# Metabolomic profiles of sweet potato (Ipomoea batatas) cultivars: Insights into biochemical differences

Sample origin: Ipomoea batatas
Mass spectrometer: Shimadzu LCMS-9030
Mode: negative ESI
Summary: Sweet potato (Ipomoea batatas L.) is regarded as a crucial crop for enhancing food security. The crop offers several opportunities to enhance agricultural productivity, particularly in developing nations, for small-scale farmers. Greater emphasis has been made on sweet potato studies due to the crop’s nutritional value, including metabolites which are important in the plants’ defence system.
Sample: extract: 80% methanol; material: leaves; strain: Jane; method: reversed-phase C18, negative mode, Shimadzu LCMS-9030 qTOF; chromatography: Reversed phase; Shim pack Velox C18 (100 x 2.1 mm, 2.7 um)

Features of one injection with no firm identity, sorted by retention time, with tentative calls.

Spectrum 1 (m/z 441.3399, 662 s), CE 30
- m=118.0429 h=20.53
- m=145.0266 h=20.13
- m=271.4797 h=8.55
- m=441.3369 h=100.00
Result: Ion formula probably C29H45O3-. This scan alone may not settle the call.

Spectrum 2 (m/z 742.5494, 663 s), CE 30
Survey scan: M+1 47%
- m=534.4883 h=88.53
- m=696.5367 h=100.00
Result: Lipid HexCer 34:2;O2 (C40H75NO8, [M+HCOO]-); chains and positions are not fixed. (p = 1.00).
Peak assignments: 534.4883 = C34H64NO3-; 696.5367 = C40H74NO8-

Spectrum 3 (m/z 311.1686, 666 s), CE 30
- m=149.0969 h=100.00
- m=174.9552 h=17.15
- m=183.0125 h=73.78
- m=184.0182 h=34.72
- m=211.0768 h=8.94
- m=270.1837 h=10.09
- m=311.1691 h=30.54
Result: Ion formula probably C17H27O3S-. (p = 0.64).
Peak assignments: 149.0969 = C10H13O-; 183.0125 = C8H7O3S-; 311.1691 = precursor

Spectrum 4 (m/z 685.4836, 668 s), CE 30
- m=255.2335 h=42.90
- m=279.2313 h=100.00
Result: C38H70O8P-; most likely C38H71O8P as [M-H]-. No structure assigned. (p = 0.98).
Peak assignments: 255.2335 = C16H31O2-; 279.2313 = C18H31O2-
Structure candidates for C38H71O8P [M-H]-, most likely first: CCCCCC=CCC=CCCCCCCCC(=O)OC(COC(=O)CCCCCCCCCCCCCCC)COP(=O)(O)OC (0.30); CCCCCC=CCC=CCCCCCCCC(=O)OCC(COP(=O)(O)OC)OC(=O)CCCCCCCCCCCCCCC (in silico) (0.04); none of these (0.66)

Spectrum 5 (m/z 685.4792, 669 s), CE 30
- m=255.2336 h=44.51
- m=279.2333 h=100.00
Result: C38H70O8P-; most likely C38H71O8P as [M-H]-. No structure assigned. (p = 0.98).
Peak assignments: 255.2336 = C16H31O2-; 279.2333 = C18H31O2-
Structure candidates for C38H71O8P [M-H]-, most likely first: CCCCCC=CCC=CCCCCCCCC(=O)OC(COC(=O)CCCCCCCCCCCCCCC)COP(=O)(O)OC (0.30); CCCCCC=CCC=CCCCCCCCC(=O)OCC(COP(=O)(O)OC)OC(=O)CCCCCCCCCCCCCCC (in silico) (0.04); none of these (0.66)

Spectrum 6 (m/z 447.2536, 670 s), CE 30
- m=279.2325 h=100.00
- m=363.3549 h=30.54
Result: [M-H]- of C22H41O7P; a weak lead is CCCCCC=CCC=CCCCCCCCC(=O)OCC(O)COP(=O)(O)OC or something close to it. Class: Glycerophospholipids. This scan alone may not settle the call. (p = 0.51).
Peak assignments: 279.2325 = C18H31O2-
Structure candidates for C22H41O7P [M-H]-, most likely first: CCCCCC=CCC=CCCCCCCCC(=O)OCC(O)COP(=O)(O)OC (0.51); CCCCCC=CCC=CCCCCCCCC(=O)OC(CO)COP(=O)(O)OC (in silico) (0.05); none of these (0.44)

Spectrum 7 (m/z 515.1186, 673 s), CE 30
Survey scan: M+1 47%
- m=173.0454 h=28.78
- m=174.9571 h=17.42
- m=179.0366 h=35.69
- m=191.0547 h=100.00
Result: [M-H]- of C25H24O12; probably Isochlorogenic acid A, O=C(C=Cc1ccc(O)c(O)c1)OC1CC(O)(C(=O)O)CC(OC(=O)C=Cc2ccc(O)c(O)c2)C1O or a near isomer. This scan alone may not settle the call. (p = 0.84).
Peak assignments: 173.0454 = C7H9O5-; 191.0547 = C7H11O6-
Structure candidates for C25H24O12 [M-H]-, most likely first: Isochlorogenic acid A, O=C(C=Cc1ccc(O)c(O)c1)OC1CC(O)(C(=O)O)CC(OC(=O)C=Cc2ccc(O)c(O)c2)C1O (0.30); Cynarin, O=C(C=Cc1ccc(O)c(O)c1)OC1CC(OC(=O)C=Cc2ccc(O)c(O)c2)(C(=O)O)CC(O)C1O (0.16); 3,4-di-O-caffeoylquinic acid, O=C(C=Cc1ccc(O)c(O)c1)OC1CC(O)(C(=O)O)CC(O)C1OC(=O)C=Cc1ccc(O)c(O)c1 (0.09); O=C(C=Cc1ccc(O)c(O)c1)OC1CC(OC(=O)C=Cc2ccc(O)c(O)c2)C(O)C(O)(C(=O)O)C1 (0.06); 1,4-Dicaffeoylquinic acid, O=C(C=Cc1ccc(O)c(O)c1)OC1C(O)CC(OC(=O)C=Cc2ccc(O)c(O)c2)(C(=O)O)CC1O (0.05); none of these (0.34)

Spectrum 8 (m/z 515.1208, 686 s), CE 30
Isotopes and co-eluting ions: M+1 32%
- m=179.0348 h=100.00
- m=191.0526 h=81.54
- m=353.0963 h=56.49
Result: Composition C25H23O12-; not identified further. This scan alone may not settle the call. Much of the strong signal is not assigned to this ion.

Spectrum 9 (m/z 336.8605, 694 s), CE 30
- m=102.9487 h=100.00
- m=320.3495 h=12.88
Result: Reads as inorganic or metal-containing ion. This scan alone may not settle the call. (p = 0.78)

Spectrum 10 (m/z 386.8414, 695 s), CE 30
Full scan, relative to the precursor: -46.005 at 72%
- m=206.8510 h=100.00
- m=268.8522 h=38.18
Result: Reads as inorganic or metal-containing ion. This scan alone may not settle the call. (p = 0.78)

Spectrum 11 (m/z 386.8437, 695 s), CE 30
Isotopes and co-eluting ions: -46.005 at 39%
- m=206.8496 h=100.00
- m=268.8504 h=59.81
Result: Reads as inorganic or metal-containing ion. This scan alone may not settle the call. (p = 0.76)

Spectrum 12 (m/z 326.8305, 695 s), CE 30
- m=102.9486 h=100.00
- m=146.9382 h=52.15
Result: Reads as inorganic or metal-containing ion. This scan alone may not settle the call. (p = 0.76)

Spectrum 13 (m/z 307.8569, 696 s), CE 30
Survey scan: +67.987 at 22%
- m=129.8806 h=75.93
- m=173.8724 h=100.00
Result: Reads as inorganic or metal-containing ion. This scan alone may not settle the call. (p = 0.78)

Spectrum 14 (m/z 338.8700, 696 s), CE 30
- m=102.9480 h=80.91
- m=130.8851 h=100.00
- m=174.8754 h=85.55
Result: Reads as inorganic or metal-containing ion. This scan alone may not settle the call. (p = 0.74)

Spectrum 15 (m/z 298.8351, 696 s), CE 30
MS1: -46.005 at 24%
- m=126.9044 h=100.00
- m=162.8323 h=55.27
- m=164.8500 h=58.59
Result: Reads as inorganic or metal-containing ion. (p = 0.80)

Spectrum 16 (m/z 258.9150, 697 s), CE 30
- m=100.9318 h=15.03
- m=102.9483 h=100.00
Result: Reads as inorganic or metal-containing ion. This scan alone may not settle the call. (p = 0.78)

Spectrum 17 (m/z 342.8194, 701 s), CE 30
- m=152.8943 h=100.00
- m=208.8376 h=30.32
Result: Reads as inorganic or metal-containing ion. This scan alone may not settle the call. (p = 0.78)

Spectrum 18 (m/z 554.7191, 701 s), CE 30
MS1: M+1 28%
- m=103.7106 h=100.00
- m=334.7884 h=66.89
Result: Reads as inorganic or metal-containing ion. This scan alone may not settle the call. (p = 0.78)

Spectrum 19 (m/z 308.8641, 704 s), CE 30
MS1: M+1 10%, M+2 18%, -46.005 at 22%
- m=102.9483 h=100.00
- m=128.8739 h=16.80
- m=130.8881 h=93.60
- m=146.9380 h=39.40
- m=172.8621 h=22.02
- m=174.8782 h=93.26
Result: Reads as inorganic or metal-containing ion. (p = 0.80)
